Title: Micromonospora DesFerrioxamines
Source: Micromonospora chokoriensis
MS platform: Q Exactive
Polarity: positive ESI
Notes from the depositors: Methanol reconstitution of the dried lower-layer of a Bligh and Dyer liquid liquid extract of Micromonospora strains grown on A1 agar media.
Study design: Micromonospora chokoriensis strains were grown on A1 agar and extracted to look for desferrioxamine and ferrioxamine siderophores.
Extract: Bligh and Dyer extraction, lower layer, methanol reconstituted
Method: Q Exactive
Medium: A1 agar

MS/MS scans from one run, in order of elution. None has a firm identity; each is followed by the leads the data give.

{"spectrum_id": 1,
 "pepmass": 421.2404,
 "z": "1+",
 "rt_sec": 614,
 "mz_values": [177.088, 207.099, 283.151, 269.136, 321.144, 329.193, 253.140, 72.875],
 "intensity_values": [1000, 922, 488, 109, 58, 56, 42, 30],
 "ann": ["C7H9N6+", "C8H11N6O+", "", "", "", "C13H25N6O4+ (loss of C3H8O3)", "", ""]}
Annotation: [M+H]+ of C16H32N6O7, probably COCOCN(COC)c1nc(N(COC)COC)nc(N(COC)COC)n1. Class: Organonitrogen compounds.
Ranked candidates for C16H32N6O7 [M+H]+: COCOCN(COC)c1nc(N(COC)COC)nc(N(COC)COC)n1, p=0.74 | other, p=0.26

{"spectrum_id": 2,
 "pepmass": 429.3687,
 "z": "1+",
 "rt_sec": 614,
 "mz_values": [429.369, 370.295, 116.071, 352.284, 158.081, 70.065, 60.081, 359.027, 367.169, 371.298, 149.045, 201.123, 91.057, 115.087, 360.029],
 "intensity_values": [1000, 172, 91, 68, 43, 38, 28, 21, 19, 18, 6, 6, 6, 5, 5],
 "ann": ["precursor", "C21H40NO4+ (loss of C3H9N)", "C5H10NO2+", "C21H38NO3+ (loss of C3H11NO)", "C7H12NO3+", "C4H8N+", "C3H10N+", "", "", "", "", "", "", "", ""]}
Annotation: Best ion formula, uncertain: C24H49N2O4+.

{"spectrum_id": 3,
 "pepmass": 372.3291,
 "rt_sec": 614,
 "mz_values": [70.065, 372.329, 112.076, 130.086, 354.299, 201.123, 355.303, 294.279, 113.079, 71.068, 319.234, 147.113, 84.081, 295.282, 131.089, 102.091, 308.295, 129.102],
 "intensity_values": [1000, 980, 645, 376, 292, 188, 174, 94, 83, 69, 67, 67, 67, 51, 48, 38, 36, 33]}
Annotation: Best ion formula, uncertain: C21H43N2O3+. The selected precursor is its M+1 isotope peak.

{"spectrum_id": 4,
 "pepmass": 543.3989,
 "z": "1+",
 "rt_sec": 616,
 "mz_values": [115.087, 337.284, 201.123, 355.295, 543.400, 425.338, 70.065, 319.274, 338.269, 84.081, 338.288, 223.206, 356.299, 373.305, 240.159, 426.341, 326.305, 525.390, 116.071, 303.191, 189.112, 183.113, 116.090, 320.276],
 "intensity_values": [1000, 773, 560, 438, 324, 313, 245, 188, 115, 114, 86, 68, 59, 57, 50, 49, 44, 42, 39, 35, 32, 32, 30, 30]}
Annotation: Ranked ion formulas (unconfirmed): C29H55N2O7+ 0.74. Top candidate: [M+H]+ of C29H54N2O7. Under C29H55N2O7+: assigned ions: 525.390 C29H53N2O6+, 425.338 C24H45N2O4+, 373.305 C20H41N2O4+, 355.295 C20H39N2O3+, 338.269 C20H36NO3+, 337.284 C20H37N2O2+, 326.305 C20H40NO2+, 319.274 C20H35N2O+, 240.159 C13H22NO3+, 223.206 C15H27O+, 201.123 C9H17N2O3+, 115.087 C5H11N2O+, 84.081 C5H10N+, 70.065 C4H8N+.

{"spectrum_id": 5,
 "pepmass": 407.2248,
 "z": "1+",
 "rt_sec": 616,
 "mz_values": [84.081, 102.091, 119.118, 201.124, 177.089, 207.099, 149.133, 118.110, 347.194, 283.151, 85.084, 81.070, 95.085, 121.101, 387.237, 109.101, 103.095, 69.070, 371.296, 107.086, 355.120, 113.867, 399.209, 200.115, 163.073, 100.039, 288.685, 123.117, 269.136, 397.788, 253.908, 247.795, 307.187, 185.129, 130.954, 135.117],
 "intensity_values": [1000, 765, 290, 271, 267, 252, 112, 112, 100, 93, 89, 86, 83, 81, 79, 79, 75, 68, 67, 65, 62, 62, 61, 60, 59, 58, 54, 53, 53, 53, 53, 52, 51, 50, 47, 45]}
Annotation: Fragments with one fitting formula: 149.133 C11H17+, 123.117 C9H15+, 121.101 C9H13+, 119.118 C5H15N2O+, 109.101 C8H13+, 107.086 C8H11+, 102.091 C5H12NO+, 100.039 C4H6NO2+, 95.085 C7H11+, 84.081 C5H10N+, 81.070 C6H9+, 69.070 C5H9+. Possible markers: 84.081 (lysine or pipecolate immonium).

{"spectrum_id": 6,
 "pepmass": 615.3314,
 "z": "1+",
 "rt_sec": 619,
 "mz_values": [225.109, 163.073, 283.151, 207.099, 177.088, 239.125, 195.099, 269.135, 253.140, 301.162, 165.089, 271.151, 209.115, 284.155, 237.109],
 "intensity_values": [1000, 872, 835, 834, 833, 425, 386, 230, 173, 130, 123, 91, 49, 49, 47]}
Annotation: No confident match or formula.

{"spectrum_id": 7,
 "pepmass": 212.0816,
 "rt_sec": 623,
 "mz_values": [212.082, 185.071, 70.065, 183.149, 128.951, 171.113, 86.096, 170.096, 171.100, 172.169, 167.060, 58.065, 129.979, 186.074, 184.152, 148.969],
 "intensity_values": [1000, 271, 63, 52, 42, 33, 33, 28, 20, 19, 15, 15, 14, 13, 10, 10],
 "ann": ["precursor", "C11H9N2O+ (loss of HCN)", "", "", "", "", "", "", "", "", "C11H7N2+ (loss of CH3NO)", "", "", "", "", ""]}
Annotation: Ion C12H10N3O+, likely [M+H]+ of C12H9N3O; structure open. A better scan would help confirm this.
Ranked candidates for C12H9N3O [M+H]+: 9H-Pyrido[3,4-b]indole-1-carboxamide, NC(=O)c1nccc2c1[nH]c1ccccc12, p=0.23 | 9H-pyrido[3,4-b]indole-3-carboxamide, NC(=O)c1cc2c(cn1)[nH]c1ccccc12, p=0.11 | other, p=0.66

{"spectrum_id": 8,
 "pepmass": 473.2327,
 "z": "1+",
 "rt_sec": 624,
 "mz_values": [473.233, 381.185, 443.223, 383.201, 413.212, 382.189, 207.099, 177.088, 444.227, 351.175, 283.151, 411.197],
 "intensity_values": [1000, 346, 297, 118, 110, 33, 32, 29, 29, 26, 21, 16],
 "ann": ["precursor", "C14H26N6NaO5+ (loss of C3H8O3)", "C16H32N6NaO7+ (loss of CH2O)", "C14H28N6NaO5+ (loss of C3H6O3)", "C15H30N6NaO6+ (loss of C2H4O2)", "", "", "", "", "", "", "C15H28N6NaO6+ (loss of C2H6O2)"]}
Annotation: Best ion formula, uncertain: C17H34N6NaO8+.

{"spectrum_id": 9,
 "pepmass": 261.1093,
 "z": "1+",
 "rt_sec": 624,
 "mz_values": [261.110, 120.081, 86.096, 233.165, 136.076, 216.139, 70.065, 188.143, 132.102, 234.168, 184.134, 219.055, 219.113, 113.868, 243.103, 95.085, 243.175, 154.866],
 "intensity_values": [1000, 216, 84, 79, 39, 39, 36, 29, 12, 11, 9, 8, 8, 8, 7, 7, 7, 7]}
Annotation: Fragments with one fitting formula: 136.076 C8H10NO+, 132.102 C6H14NO2+, 120.081 C8H10N+, 86.096 C5H12N+, 70.065 C4H8N+. Possible markers: 136.076 (tyrosine immonium), 120.081 (phenylalanine immonium), 86.096 (leucine or isoleucine immonium).

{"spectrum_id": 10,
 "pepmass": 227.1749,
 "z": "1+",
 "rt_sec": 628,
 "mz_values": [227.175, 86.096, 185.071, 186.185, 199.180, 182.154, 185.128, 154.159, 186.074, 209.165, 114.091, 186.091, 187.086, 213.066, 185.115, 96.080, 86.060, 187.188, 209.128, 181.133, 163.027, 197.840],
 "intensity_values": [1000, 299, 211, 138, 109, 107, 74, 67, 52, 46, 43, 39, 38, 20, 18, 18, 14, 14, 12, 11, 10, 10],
 "ann": ["precursor", "C5H12N+ (loss of C7H11NO2)", "", "", "C11H23N2O+ (loss of CO)", "C11H20NO+ (loss of CH3NO)", "C9H17N2O2+ (loss of C3H6)", "C10H20N+ (loss of C2H3NO2)", "", "C12H21N2O+ (loss of H2O)", "C6H12NO+ (loss of C6H11NO)", "", "", "", "", "C6H10N+ (loss of C6H13NO2)", "C4H8NO+ (loss of C8H15NO)", "", "", "", "", ""]}
Annotation: Ion C12H23N2O2+, likely [M+H]+ of C12H22N2O2; structure open. Class: Carboxylic acids and derivatives.
Ranked candidates for C12H22N2O2 [M+H]+: Cyclo(L-leucyl-leucyl), CC(C)CC1NC(=O)C(CC(C)C)NC1=O, p=0.14 | cyclo(L-isoleucyl-isoleucyl), CCC(C)C1NC(=O)C(C(C)CC)NC1=O, p=0.06 | Cyclo-(Leu-Ile), CCC(C)C1N=C(O)C(CC(C)C)N=C1O, p=0.06 | 3,3,6,6-tetraethylpiperazine-2,5-dione, CCC1(CC)NC(=O)C(CC)(CC)NC1=O, p=0.03 | other, p=0.71

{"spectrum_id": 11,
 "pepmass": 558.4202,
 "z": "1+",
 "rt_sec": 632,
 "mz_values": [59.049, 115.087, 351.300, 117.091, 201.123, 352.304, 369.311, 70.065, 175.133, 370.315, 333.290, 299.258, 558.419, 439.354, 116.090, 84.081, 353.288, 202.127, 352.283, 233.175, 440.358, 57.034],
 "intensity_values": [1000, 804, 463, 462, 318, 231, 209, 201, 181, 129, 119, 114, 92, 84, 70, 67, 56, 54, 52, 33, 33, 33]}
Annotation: The ion is C27H60NO10+. A better scan would help confirm this.

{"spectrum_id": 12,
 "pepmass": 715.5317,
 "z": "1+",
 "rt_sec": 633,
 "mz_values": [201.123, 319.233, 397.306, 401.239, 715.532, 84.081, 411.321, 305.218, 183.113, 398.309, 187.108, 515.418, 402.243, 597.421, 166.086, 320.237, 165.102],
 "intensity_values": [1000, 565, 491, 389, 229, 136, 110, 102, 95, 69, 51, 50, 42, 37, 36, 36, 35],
 "ann": ["C9H17N2O3+", "C14H31N4O4+", "C22H41N2O4+", "C18H33N4O6+", "precursor", "C5H10N+", "C23H43N2O4+", "C13H29N4O4+", "C9H15N2O2+", "", "C8H15N2O3+", "C27H55N4O5+", "", "", "", "", ""]}
Annotation: [M+H]+ of C36H70N6O8; a weak lead is CCCCCCCCCCCCC(=O)N(O)CCCCCNC(=O)CCC(=O)N(O)CCCCCNC(=O)CCC(=O)N(O)CCCCCN or something close to it. Class: Fatty Acyls.
Ranked candidates for C36H70N6O8 [M+H]+: CCCCCCCCCCCCC(=O)N(O)CCCCCNC(=O)CCC(=O)N(O)CCCCCNC(=O)CCC(=O)N(O)CCCCCN, p=0.31 | CC(C)CCCCCCCCCC(=O)N(O)CCCCCNC(=O)CCC(=O)N(O)CCCCCNC(=O)CCC(=O)N(O)CCCCCN, p=0.29 | other, p=0.40

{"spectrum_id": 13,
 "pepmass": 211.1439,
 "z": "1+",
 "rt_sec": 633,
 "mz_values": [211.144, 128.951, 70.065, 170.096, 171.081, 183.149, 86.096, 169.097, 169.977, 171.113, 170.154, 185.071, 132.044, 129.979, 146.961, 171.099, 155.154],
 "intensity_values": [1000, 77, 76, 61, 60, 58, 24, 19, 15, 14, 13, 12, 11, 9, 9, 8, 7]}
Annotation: Ion C11H19N2O2+, likely [M+H]+ of C11H18N2O2; structure open.

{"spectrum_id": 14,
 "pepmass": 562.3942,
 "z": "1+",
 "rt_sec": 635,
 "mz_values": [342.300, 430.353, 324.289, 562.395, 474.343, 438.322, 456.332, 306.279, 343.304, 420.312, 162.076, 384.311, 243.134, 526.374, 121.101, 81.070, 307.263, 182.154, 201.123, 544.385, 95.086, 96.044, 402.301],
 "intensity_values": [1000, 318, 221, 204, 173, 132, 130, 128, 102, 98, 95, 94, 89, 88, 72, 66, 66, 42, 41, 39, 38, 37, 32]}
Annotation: Neutral losses: C5H8O4 to 430.353. Fragments with one fitting formula: 162.076 C6H12NO4+, 121.101 C9H13+, 81.070 C6H9+.

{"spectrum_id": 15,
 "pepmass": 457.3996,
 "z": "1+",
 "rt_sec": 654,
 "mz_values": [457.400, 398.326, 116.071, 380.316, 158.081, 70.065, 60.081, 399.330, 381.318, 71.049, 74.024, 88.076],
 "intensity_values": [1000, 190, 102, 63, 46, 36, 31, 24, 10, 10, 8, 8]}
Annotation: Ranked ion formulas (unconfirmed): C26H53N2O4+ 0.73. Top candidate: [M+H]+ of C26H52N2O4. Under C26H53N2O4+: fragments: 398.326 C23H44NO4+, 380.316 C23H42NO3+, 158.081 C7H12NO3+, 116.071 C5H10NO2+, 74.024 C2H4NO2+, 71.049 C4H7O+, 70.065 C4H8N+, 60.081 C3H10N+. Neutral losses: C3H9N to 398.326.

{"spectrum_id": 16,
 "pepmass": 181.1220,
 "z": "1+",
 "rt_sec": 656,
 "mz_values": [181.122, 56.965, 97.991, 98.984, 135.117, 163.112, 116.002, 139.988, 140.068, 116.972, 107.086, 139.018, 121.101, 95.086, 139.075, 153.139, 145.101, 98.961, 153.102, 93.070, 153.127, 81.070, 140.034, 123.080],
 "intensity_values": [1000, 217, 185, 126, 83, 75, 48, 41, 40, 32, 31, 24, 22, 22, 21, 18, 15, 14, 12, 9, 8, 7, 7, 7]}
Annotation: Best ion formula, uncertain: C11H17O2+.
